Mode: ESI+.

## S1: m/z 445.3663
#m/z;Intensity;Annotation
135.0844;10;
149.0950;10;C10H13O+
165.0918;100;C10H13O2+
166.0954;20;
177.0870;10;
191.1100;19;
201.1293;8;
203.1083;9;C13H15O2+
205.1228;12;C13H17O2+
229.1605;9;C16H21O+
Assignment: Ion C29H49O3+, likely [M+H]+ of C29H48O3; structure open. tR 457 s.

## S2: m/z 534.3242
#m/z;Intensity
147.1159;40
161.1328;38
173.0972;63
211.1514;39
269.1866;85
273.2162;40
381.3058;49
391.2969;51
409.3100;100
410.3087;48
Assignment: Fragments with one fitting formula: 161.1328 C12H17+. tR 356 s.

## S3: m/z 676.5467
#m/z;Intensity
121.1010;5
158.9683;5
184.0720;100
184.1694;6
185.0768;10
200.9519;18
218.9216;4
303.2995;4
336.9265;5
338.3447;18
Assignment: Tentatively the lipid SM 32:1;O2 (C37H75N2O6P, [M+H]+). The selected precursor is its M+1 isotope peak. tR 497 s.

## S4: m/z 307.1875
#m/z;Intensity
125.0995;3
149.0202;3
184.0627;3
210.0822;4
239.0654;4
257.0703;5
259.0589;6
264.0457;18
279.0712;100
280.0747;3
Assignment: Best ion formula, uncertain: C16H28NaO4+. This ion alone may not settle the call. Much of the strong signal is not assigned to this ion. tR 391 s.

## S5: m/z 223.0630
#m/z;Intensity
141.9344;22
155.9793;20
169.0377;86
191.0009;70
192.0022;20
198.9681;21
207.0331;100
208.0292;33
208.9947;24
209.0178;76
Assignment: Reads as metal adduct ion. tR 388 s.

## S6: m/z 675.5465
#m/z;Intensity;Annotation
158.9505;4;
184.0732;100;C5H15NO4P+
185.0848;4;
200.9137;4;
200.9553;32;
216.9234;11;
218.9200;4;
226.9535;6;
336.9133;6;
380.9204;4;
Assignment: Likely the lipid SM 32:1;O2 (C37H75N2O6P, [M+H]+). tR 501 s.

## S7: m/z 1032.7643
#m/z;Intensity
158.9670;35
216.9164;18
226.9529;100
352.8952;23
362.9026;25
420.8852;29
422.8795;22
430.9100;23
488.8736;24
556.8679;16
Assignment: Reads as salt cluster ion (C14O14ClF21Na9+). tR 632 s.

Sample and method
Source given for the study: animalia
Instrument: maXis
Preparation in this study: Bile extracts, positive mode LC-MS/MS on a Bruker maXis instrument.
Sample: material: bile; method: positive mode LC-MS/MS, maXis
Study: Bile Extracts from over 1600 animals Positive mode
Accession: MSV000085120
